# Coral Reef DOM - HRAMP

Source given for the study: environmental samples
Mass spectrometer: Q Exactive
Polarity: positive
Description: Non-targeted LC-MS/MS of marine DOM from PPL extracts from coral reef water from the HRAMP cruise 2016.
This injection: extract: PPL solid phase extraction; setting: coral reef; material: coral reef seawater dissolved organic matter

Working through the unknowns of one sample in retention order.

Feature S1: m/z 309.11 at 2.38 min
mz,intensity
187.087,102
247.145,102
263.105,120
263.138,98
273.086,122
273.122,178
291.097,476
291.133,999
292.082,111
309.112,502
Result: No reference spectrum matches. No confident formula.

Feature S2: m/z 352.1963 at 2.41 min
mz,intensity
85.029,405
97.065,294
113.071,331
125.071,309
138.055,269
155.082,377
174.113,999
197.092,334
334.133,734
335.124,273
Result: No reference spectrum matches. No confident formula. By mass alone: 174.113 C8H16NO3+, 155.082 C7H11N2O2+, 138.055 C7H8NO2+, 125.071 C6H9N2O+, 113.071 C5H9N2O+, 97.065 C6H9O+, 85.029 C4H5O2+.

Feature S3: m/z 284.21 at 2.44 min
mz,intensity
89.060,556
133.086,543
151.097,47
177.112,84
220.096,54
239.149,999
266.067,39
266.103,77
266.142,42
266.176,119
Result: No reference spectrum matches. No confident formula.

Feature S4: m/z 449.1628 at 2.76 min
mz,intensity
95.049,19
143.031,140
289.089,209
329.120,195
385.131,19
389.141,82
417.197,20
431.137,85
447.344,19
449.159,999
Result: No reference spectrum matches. No confident formula. By mass alone: 95.049 C6H7O+.

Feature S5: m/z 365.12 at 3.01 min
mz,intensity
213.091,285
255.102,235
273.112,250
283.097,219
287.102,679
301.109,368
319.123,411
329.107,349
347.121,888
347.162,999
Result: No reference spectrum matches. No confident formula.

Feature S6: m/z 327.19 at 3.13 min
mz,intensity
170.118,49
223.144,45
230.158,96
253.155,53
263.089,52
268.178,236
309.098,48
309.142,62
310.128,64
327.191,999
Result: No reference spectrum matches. No confident formula. By mass alone: 170.118 C9H16NO2+.

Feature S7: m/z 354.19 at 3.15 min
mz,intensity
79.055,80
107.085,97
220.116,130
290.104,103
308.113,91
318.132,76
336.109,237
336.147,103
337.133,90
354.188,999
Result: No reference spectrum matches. No confident formula. By mass alone: 107.085 C8H11+, 79.055 C6H7+.

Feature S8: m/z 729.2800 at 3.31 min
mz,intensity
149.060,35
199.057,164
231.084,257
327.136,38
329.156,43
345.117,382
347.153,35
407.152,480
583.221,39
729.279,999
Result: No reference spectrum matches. No confident formula.

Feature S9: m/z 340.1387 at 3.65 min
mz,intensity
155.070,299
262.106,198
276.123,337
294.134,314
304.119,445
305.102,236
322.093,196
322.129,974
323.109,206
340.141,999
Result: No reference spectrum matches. No confident formula. By mass alone: 155.070 C8H11O3+.

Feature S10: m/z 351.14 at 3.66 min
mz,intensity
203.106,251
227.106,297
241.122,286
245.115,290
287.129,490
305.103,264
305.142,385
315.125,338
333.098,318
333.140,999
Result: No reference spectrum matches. No confident formula.

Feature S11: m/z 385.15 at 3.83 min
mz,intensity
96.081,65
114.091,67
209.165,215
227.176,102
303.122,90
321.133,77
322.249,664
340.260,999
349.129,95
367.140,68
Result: Probably not a sample metabolite as such: calcium adduct ion, CaC12H29N2O9+. Estimated probability 0.50.

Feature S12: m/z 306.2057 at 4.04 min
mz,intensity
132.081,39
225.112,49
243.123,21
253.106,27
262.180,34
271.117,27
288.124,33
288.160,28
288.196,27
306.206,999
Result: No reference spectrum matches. No confident formula. By mass alone: 132.081 C9H10N+.

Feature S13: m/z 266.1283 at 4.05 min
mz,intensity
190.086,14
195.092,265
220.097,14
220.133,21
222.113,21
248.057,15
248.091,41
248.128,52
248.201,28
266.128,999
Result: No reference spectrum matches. No confident formula.

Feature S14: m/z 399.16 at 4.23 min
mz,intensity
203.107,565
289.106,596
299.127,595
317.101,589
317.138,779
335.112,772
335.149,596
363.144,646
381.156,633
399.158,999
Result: Probably not a sample metabolite as such: calcium adduct ion, CaC14H33NO7S+. Estimated probability 0.52.

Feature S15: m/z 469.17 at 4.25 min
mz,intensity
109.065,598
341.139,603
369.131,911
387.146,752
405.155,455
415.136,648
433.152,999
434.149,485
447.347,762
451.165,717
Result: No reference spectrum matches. No confident formula. By mass alone: 109.065 C7H9O+.

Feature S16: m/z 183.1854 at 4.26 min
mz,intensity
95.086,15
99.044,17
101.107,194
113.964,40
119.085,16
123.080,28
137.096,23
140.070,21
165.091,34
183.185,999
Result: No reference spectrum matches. No confident formula. By mass alone: 101.107 C5H13N2+, 95.086 C7H11+.

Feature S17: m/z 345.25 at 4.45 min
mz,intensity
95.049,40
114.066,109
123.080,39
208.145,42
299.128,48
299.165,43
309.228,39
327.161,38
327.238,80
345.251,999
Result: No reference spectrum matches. No confident formula. By mass alone: 123.080 C8H11O+, 114.066 C4H8N3O+, 95.049 C6H7O+.

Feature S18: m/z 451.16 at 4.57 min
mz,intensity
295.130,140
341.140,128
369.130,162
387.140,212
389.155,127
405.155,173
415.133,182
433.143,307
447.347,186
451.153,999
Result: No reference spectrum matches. No confident formula.

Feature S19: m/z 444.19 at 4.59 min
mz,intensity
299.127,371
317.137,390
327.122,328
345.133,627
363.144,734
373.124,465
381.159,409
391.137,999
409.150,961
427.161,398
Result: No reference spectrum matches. No confident formula.

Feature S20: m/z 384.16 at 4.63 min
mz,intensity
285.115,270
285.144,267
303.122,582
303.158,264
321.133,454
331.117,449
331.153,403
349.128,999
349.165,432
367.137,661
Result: Probably not a sample metabolite as such: calcium adduct ion, CaC13H32N2O6S+. Estimated probability 0.72.

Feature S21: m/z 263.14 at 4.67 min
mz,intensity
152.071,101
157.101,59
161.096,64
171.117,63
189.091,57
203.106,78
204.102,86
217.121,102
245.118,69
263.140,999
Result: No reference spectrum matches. No confident formula. By mass alone: 171.117 C13H15+, 157.101 C12H13+, 152.071 C8H10NO2+.

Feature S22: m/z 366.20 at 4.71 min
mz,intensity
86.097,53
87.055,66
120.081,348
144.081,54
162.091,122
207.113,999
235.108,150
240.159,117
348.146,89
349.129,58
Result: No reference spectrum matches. No confident formula. By mass alone: 144.081 C10H10N+, 120.081 C8H10N+, 87.055 C3H7N2O+, 86.097 C5H12N+. Often a marker: 120.081 (phenylalanine immonium); isomers are possible.

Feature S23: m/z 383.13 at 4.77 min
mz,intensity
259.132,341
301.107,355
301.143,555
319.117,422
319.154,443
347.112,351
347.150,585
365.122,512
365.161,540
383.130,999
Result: Probably not a sample metabolite as such: calcium adduct ion, CaC18H28O4Cl+. A better scan would help confirm this. Estimated probability 0.67.

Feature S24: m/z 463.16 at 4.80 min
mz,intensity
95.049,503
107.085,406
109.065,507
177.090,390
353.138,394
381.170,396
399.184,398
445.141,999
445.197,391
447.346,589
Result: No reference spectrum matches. No confident formula. By mass alone: 109.065 C7H9O+, 107.085 C8H11+, 95.049 C6H7O+.

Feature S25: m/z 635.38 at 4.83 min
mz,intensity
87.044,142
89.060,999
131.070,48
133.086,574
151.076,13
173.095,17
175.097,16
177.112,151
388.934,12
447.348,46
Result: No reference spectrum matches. No confident formula. By mass alone: 133.086 C6H13O3+, 89.060 C4H9O2+, 87.044 C4H7O2+. Often a marker: 133.086 (polyethylene glycol unit), 89.060 (polyethylene glycol unit); isomers are possible.

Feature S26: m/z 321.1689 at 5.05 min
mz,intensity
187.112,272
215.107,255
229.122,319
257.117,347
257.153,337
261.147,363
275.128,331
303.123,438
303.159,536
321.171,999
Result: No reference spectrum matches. No confident formula.

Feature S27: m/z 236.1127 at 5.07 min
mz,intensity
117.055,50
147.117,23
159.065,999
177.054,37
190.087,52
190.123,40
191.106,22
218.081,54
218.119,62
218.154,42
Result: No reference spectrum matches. No confident formula. By mass alone: 159.065 C7H11O4+.

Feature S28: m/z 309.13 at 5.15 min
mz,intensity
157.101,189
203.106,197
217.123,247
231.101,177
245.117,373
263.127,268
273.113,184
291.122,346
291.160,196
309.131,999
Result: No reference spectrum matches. No confident formula. By mass alone: 157.101 C12H13+.

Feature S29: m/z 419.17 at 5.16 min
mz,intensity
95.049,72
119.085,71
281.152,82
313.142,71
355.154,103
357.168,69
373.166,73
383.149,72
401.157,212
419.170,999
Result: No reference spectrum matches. No confident formula. By mass alone: 119.085 C9H11+, 95.049 C6H7O+.

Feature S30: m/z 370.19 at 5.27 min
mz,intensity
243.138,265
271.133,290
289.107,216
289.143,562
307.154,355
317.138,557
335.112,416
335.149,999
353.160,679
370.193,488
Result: Probably not a sample metabolite as such: calcium adduct ion, CaC17H32NO5+. Estimated probability 0.68.

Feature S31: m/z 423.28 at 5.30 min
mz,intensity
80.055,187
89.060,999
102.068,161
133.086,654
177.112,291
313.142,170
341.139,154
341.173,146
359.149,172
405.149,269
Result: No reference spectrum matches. No confident formula. By mass alone: 133.086 C6H13O3+, 89.060 C4H9O2+. Often a marker: 133.086 (polyethylene glycol unit), 89.060 (polyethylene glycol unit); isomers are possible.

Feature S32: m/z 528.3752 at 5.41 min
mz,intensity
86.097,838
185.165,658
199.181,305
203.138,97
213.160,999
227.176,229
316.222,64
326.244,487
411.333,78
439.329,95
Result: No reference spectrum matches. No confident formula. By mass alone: 86.097 C5H12N+. Often a marker: 86.097 (leucine or isoleucine immonium); isomers are possible.

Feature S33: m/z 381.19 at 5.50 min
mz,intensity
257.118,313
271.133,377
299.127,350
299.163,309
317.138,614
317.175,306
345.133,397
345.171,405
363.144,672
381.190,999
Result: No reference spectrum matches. No confident formula.

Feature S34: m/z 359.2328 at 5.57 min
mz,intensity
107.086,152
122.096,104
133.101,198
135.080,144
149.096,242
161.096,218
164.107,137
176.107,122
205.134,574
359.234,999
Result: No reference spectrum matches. No confident formula. By mass alone: 164.107 C10H14NO+, 149.096 C10H13O+, 135.080 C9H11O+, 133.101 C10H13+, 122.096 C8H12N+, 107.086 C8H11+.
